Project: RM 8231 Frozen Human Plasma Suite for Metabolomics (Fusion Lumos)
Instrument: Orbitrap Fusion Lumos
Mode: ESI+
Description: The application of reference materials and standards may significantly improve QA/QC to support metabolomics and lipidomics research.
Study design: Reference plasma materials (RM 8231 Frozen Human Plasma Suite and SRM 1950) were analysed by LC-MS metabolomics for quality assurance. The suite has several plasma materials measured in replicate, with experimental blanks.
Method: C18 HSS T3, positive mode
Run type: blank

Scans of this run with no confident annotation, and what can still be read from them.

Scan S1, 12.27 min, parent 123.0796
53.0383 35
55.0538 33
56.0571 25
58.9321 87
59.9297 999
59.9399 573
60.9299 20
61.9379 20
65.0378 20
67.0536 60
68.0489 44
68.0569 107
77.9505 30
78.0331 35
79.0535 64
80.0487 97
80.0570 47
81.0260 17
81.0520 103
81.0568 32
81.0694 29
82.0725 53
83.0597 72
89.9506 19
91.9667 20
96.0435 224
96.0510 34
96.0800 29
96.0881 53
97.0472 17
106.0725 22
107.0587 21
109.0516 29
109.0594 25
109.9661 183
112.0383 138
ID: Tentative composition C8H11O+. Some main peaks are unassigned, so the spectrum may be mixed.

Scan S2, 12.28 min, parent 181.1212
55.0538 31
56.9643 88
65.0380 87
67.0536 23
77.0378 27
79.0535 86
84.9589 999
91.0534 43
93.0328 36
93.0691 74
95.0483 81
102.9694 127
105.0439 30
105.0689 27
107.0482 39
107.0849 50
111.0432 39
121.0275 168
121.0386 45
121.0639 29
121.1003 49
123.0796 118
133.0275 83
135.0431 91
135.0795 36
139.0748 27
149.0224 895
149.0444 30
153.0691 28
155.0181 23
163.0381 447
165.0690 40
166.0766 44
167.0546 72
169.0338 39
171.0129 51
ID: Composition C11H17O2+; not identified further. A better scan would help confirm this. Some main peaks are unassigned, so the spectrum may be mixed.

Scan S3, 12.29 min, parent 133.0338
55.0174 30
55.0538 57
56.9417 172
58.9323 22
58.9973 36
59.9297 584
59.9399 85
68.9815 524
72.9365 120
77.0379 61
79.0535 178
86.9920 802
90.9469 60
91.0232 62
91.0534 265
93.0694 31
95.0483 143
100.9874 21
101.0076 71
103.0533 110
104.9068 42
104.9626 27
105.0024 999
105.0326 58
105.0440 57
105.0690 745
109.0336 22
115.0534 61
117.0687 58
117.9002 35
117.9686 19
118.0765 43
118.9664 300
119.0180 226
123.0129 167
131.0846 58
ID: Probably not a sample metabolite as such: magnesium adduct ion, MgC3H9O4+. (p = 0.97)

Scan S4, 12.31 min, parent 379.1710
55.0539 382 C4H7+
81.0695 524 C6H9+
83.0849 435 C6H11+
95.0848 663 C7H11+
111.0050 351 C3H4NaO3+
111.0802 300 C7H11O+
121.0622 362 C6H10NaO+
123.0406 978 C5H8NaO2+
123.0796 359 C8H11O+
153.0527 419 C8H9O3+
167.0436 273
169.0459 314 C6H10NaO4+
181.0827 300 C8H14NaO3+
193.0827 934 C9H14NaO3+
195.0989 359
209.0772 999 C9H14NaO4+
211.0929 429 C9H16NaO4+
223.0927 465 C10H16NaO4+
225.0370 323 C10H9O6+
263.1230 321 C13H20NaO4+
265.1021 432 C12H18NaO5+
267.1180 303 C12H20NaO5+
275.1594 356 C15H24NaO3+
293.1689 402 C15H26NaO4+ (C3H2O3 lost)
307.1499 306
321.1277 680 C15H22NaO6+ (C3H6O lost)
321.1670 666 C18H25O5+ (H3NaO2 lost)
323.1453 822
355.3326 310
ID: Tentative composition C18H28NaO7+. A better scan would help confirm this. (p = 0.78)

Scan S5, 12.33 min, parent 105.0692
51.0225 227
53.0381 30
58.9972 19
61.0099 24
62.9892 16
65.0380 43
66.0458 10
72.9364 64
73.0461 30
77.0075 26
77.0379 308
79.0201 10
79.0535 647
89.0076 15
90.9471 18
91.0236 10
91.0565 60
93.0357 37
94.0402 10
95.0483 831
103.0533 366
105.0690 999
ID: Composition C8H9+; not identified further.

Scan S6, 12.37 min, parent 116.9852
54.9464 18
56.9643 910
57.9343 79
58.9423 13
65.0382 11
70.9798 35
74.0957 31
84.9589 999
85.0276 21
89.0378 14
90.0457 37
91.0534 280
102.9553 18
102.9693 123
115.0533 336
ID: Reads as inorganic or metal-containing ion. (p = 0.80)

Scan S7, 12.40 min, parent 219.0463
77.0381 18
78.0457 14
94.0406 29
95.0483 999 C6H7O+
97.0099 10
105.0439 333
125.0047 12
140.9995 255 C6H5O2S+ (C6H6 lost)
219.0466 102 precursor
ID: Likely Diphenylsulfone, O=S(=O)(c1ccccc1)c1ccccc1 (C12H10O2S, [M+H]+). Likely class: Benzene and substituted derivatives. (p = 0.75).
Structure candidates for C12H10O2S [M+H]+, most likely first: Diphenylsulfone, O=S(=O)(c1ccccc1)c1ccccc1 0.75 | none of these 0.25

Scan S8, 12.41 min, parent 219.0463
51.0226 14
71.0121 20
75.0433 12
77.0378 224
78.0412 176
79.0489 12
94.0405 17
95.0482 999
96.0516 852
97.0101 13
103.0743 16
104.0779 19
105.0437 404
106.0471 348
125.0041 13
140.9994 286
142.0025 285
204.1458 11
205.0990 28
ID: Tentatively Diphenylsulfone, O=S(=O)(c1ccccc1)c1ccccc1 (C12H10O2S, [M+H]+). Some main peaks are unassigned, so the spectrum may be mixed.

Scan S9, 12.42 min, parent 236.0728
57.0694 184 C4H9+
58.0727 88
60.0101 50
71.0121 436 C3H3O2+
75.0389 48
75.0434 339 C3H7O2+
76.0271 47
77.0381 140 C6H5+
89.0225 242
95.0484 525 C6H7O+
103.0744 999
105.0438 138
117.0537 779
130.0626 63
134.0687 55
140.9995 410 C6H5O2S+ (C6H9N lost)
145.0844 55
155.9772 56
162.0617 94
164.1050 51 C10H14NO+ (C2OS lost)
176.1140 70
180.1081 58
190.0569 305
190.9818 61
191.9784 61
208.0676 82
219.0464 552 C12H11O2S+ (NH3 lost)
221.0942 62
236.0714 74 precursor
ID: Tentative composition C12H14NO2S+. (p = 0.87)

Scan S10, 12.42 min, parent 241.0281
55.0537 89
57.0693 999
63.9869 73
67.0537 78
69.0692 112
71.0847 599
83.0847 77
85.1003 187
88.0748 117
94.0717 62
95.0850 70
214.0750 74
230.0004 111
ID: Fragments with one fitting formula: 67.0537 C5H7+, 55.0537 C4H7+. No formula scored well. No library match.

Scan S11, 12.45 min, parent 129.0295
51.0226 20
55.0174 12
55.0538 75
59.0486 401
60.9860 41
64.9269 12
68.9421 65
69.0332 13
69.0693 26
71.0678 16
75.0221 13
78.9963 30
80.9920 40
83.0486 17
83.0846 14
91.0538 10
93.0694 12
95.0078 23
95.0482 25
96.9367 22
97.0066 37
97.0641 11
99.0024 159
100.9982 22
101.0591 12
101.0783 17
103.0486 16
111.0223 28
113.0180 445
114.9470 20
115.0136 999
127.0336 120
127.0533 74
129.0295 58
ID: Probably not a sample metabolite as such: magnesium adduct ion, MgC6H5N2+. A better scan would help confirm this. (p = 0.89)

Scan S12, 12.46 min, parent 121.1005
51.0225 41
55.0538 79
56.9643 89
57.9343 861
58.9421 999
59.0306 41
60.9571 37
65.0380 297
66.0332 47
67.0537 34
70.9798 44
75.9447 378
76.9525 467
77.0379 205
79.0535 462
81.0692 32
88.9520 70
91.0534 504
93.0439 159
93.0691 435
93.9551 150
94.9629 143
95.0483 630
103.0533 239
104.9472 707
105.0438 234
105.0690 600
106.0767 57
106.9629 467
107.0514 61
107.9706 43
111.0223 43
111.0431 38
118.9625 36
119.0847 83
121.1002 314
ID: Composition C9H13+; not identified further. Another ion of the same compound would help confirm this. Some main peaks are unassigned, so the spectrum may be mixed.

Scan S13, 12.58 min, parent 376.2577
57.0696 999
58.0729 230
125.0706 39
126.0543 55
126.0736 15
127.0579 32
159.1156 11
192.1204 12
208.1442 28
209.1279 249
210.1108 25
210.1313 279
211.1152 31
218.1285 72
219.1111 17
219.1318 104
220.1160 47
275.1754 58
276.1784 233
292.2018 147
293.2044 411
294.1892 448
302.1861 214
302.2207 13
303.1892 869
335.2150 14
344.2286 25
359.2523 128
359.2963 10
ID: Tentatively CC(C)(C)C(=O)Nc1cc(NC(=O)C(C)(C)C)cc(NC(=O)C(C)(C)C)c1 (C21H33N3O3, [M+H]+). Some main peaks are unassigned, so the spectrum may be mixed.

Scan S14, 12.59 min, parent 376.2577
55.0538 74 C4H7+
57.0694 999 C4H9+
58.0727 380
69.0694 74 C5H9+
95.0852 62 C7H11+
97.1007 87 C7H13+
156.8863 55
159.1165 128 C12H15+
160.1201 112
209.1276 108 C11H17N2O2+
210.1308 265
211.1335 191 C15H17N+•
213.0785 76
219.1316 118
220.1348 106
221.1185 60
234.1544 93
276.1785 72
277.1806 137 C20H23N+•
293.2047 195
294.2054 332 C17H28NO3+ (C4H6N2 lost)
295.1913 378 C20H25NO+•
303.1888 348
304.1921 823 C21H24N2+•
347.1149 61
360.2566 122
ID: Likely formula C21H33N3O3 ([M+H]+, ion C21H34N3O3+). A better scan would help confirm this. (p = 0.84).
Structure candidates for C21H33N3O3 [M+H]+, most likely first: CC(C)(C)C(=O)Nc1cc(NC(=O)C(C)(C)C)cc(NC(=O)C(C)(C)C)c1 0.42 | CC(C)(C)C(=O)Nc1ccc(NC(=O)C(C)(C)C)c(NC(=O)C(C)(C)C)c1 0.05 | CC(C)(C)C(=O)Nc1cccc(NC(=O)C(C)(C)C)c1NC(=O)C(C)(C)C 0.04 | CC(C)CC(=O)Nc1cc(NC(=O)C(C)(C)C)cc(NC(=O)C(C)(C)C)c1 0.04 | N-[3,5-bis(2-methylbutanoylamino)phenyl]-2-methylbutanamide, CCC(C)C(=O)Nc1cc(NC(=O)C(C)CC)cc(NC(=O)C(C)CC)c1 0.03 | none of these 0.42

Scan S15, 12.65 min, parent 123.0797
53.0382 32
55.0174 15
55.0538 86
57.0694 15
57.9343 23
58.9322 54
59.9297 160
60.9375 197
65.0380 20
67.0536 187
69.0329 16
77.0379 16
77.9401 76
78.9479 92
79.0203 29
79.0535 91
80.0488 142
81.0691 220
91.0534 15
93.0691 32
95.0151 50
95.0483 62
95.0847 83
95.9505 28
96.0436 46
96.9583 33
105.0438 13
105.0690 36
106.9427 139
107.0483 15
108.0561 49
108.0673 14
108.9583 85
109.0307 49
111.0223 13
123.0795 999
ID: Composition C8H11O+; not identified further.

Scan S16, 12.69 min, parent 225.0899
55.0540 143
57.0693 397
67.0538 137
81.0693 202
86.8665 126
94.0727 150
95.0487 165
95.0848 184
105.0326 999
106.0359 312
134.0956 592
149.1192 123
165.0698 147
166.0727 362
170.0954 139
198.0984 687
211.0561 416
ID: Likely formula C15H12O2 ([M+H]+, ion C15H13O2+). Some main peaks are unassigned, so the spectrum may be mixed.
